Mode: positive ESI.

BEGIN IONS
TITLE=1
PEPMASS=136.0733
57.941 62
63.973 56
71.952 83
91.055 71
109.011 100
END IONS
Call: Composition C6H11NNaO+; not identified further. This ion alone may not settle the call. Retention 417 s. Collision energy 35.

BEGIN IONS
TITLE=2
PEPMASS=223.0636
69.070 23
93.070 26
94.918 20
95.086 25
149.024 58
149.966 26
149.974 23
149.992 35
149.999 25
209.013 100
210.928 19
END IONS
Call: Small ions: 95.086 C7H11+, 93.070 C7H9+, 69.070 C5H9+. Retention 424 s. Collision energy 35.

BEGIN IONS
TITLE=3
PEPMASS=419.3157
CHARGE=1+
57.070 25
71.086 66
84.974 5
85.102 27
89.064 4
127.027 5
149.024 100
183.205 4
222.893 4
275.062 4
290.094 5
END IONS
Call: Formula candidates: C26H43O4+ 0.88. If right, neutral C26H42O4, [M+H]+. Under C26H43O4+: main product ions: 149.024 C8H5O3+, 85.102 C6H13+, 71.086 C5H11+, 57.070 C4H9+. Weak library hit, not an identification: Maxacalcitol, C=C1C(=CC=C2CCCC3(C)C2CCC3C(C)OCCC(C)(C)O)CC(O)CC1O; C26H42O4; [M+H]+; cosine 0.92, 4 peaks. Retention 427 s. Collision energy 35.

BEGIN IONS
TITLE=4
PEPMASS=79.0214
50.953 4
57.560 5
57.617 4
61.011 22 C2H5S+ (loss of H2O)
62.019 8
62.990 4 CH3OS+ (loss of CH4)
63.424 5
63.998 100
79.022 84 C2H7OS+ precursor
END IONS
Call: C2H6OS, seen as [M+H]+; assigned to Dimethyl sulfoxide, C[S+](C)[O-]. Retention 450 s. Collision energy 35.
Chance of each structure for C2H6OS [M+H]+: Dimethyl sulfoxide, C[S+](C)[O-] 0.90; something else 0.10

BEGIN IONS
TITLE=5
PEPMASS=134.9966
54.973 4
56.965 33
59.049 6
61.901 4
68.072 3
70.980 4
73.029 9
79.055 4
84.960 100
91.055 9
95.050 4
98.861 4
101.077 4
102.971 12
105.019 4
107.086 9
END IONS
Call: Likely calcium adduct ion: CaC2H7O4+. The spectrum may be mixed. Retention 415 s. Collision energy 35.

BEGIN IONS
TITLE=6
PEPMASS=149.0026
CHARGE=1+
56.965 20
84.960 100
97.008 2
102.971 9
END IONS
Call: Likely calcium adduct ion: CaC5H5N2O+. The spectrum may be mixed. Retention 415 s. Collision energy 35.

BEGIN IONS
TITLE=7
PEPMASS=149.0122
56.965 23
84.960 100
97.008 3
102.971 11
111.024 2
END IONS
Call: Likely calcium adduct ion: CaC3H9O4+. The spectrum may be mixed. Retention 413 s. Collision energy 35.

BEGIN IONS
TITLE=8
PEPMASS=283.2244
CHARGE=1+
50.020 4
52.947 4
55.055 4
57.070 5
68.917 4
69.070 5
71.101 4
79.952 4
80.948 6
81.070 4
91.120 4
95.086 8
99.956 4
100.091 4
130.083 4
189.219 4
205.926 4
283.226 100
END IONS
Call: Composition C15H32NaO3+; not identified further. This ion alone may not settle the call. Retention 409 s. Collision energy 35.

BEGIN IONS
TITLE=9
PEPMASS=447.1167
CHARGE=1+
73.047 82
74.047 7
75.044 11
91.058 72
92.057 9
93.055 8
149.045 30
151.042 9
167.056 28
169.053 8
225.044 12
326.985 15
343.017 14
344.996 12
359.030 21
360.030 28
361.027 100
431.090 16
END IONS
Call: Small ions: 149.045 C5H9O5+, 93.055 C3H9O3+. Retention 418 s. Collision energy 35.

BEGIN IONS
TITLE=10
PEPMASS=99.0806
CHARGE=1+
68.929 30
79.055 70
81.070 100 C6H9+ (loss of H2O)
99.081 84 C6H11O+ precursor
END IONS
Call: C6H11O+; most likely C6H10O as [M+H]+. No structure assigned. Retention 449 s. Collision energy 35.
Chance of each structure for C6H10O [M+H]+: Cyclohexanone, O=C1CCCCC1 0.35; spiro[2.3]hexan-6-ol, OC1CCC12CC2 0.07; 1-methyl-2-methylidenecyclobutan-1-ol, C=C1CCC1(C)O 0.05; something else 0.53

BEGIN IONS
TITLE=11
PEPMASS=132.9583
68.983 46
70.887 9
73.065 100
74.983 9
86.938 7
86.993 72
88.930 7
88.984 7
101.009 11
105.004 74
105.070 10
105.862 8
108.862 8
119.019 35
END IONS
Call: Unknown. The spectrum may be mixed. Retention 418 s. Collision energy 35.

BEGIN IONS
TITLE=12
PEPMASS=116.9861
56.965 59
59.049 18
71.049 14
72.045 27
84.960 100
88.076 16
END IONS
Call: Likely inorganic or metal-containing ion. A better scan would help confirm this. Retention 418 s. Collision energy 35.

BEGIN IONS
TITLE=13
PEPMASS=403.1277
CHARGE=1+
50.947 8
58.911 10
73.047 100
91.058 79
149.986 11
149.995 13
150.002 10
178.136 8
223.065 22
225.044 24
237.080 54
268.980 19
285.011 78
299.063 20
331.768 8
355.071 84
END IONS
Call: Likely siloxane background ion. Retention 419 s. Collision energy 35.

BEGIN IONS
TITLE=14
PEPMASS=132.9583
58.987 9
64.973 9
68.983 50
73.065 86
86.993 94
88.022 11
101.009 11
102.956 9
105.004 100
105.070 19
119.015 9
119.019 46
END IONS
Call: Unassigned. The spectrum may be mixed. Retention 450 s. Collision energy 35.

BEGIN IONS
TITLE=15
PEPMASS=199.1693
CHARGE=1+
55.055 14 C4H7+
57.070 4 C4H9+
67.055 3
69.070 100 C5H9+
74.097 8
76.953 2
81.070 3
83.086 8 C6H11+
84.960 2
95.086 2
97.102 2
100.076 2
104.948 3
106.964 3
111.117 32 C8H15+ (loss of C4H8O2)
149.933 2
152.970 2
END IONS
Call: C12H23O2+; most likely C12H22O2 as [M+H]+. No structure assigned. Retention 414 s. Collision energy 35.

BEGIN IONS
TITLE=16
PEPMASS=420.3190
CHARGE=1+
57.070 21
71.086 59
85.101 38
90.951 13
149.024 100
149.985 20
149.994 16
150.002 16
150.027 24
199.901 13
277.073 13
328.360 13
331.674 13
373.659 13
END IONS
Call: [M+H]+ of C26H42O4; a weak lead is Diisononyl phthalate, CC(C)CCCCCCOC(=O)c1ccccc1C(=O)OCCCCCCC(C)C or something close to it. Likely class: Benzene and substituted derivatives. The selected precursor is its M+1 isotope peak. Retention 446 s. Collision energy 35.

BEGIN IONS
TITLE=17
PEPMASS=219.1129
59.049 26 C3H7O+
78.993 25
160.076 100 C10H10NO+ (loss of C2H5NO)
185.134 27
202.087 43 C12H12NO2+ (loss of NH3)
203.144 42
END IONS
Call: C12H15N2O2+; most likely C12H14N2O2 as [M+H]+. No structure assigned. The spectrum may be mixed. Retention 415 s. Collision energy 35.
Chance of each structure for C12H14N2O2 [M+H]+: 1-Methyltryptophan, Cn1cc(CC(N)C(=O)O)c2ccccc21 0.16; N-Acetylserotonin, CC(=O)NCCc1c[nH]c2ccc(O)cc12 0.04; something else 0.80

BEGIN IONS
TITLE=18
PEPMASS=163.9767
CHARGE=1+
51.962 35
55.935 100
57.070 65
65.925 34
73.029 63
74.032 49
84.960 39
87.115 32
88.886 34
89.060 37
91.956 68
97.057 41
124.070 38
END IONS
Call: Likely iron adduct ion: FeC3H8O4+. Retention 428 s. Collision energy 35.

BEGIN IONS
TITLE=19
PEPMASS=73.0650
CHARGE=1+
55.054 100 C4H7+ (loss of H2O)
58.605 51
70.961 39
73.065 80 C4H9O+ precursor
END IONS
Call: Composition C4H9O+; not identified further. A better scan would help confirm this. Retention 410 s. Collision energy 35.
Chance of each structure for C4H8O [M+H]+: 2-methylpropanal, CC(C)C=O 0.13; Butanone, CCC(C)=O 0.07; Butanal, CCCC=O 0.04; something else 0.76

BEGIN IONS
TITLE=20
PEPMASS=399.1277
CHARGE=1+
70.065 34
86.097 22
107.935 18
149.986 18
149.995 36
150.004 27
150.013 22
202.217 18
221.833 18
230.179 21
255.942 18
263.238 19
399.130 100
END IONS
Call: Tentative composition C17H20N4NaO6+. This ion alone may not settle the call. Retention 431 s. Collision energy 35.

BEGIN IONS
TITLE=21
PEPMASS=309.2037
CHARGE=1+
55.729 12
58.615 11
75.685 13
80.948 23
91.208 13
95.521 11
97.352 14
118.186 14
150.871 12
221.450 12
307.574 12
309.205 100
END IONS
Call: Composition C16H30NaO4+; not identified further. This ion alone may not settle the call. Some main peaks are unassigned, so the spectrum may be mixed. Retention 412 s. Collision energy 35.

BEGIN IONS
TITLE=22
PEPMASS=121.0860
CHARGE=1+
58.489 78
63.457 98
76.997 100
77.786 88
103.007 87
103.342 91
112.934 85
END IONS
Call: Tentative composition C5H13O3+. Some main peaks are unassigned, so the spectrum may be mixed. The spectrum may be mixed. Retention 410 s. Collision energy 35.

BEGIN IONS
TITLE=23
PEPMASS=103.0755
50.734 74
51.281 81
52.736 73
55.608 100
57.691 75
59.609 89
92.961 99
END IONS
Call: Tentative composition C5H11O2+. A better scan would help confirm this. Some main peaks are unassigned, so the spectrum may be mixed. Retention 408 s. Collision energy 35.

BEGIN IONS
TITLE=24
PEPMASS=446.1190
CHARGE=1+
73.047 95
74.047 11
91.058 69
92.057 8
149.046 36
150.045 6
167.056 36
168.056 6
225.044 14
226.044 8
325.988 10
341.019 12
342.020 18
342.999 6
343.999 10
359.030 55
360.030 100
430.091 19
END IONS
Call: Likely siloxane background ion. Retention 429 s. Collision energy 35.

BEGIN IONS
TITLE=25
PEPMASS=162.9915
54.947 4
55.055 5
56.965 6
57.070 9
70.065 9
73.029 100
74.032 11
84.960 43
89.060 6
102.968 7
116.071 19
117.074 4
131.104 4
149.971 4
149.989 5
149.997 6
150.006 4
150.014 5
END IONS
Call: Unassigned. The spectrum may be mixed. Retention 421 s. Collision energy 35.

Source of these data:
Source: Vibrio cholerae
Instrument: Thermo Fusion Orbitrap
Material: bacterial cells
Strain: N16961 background
Method: rp pos
Sample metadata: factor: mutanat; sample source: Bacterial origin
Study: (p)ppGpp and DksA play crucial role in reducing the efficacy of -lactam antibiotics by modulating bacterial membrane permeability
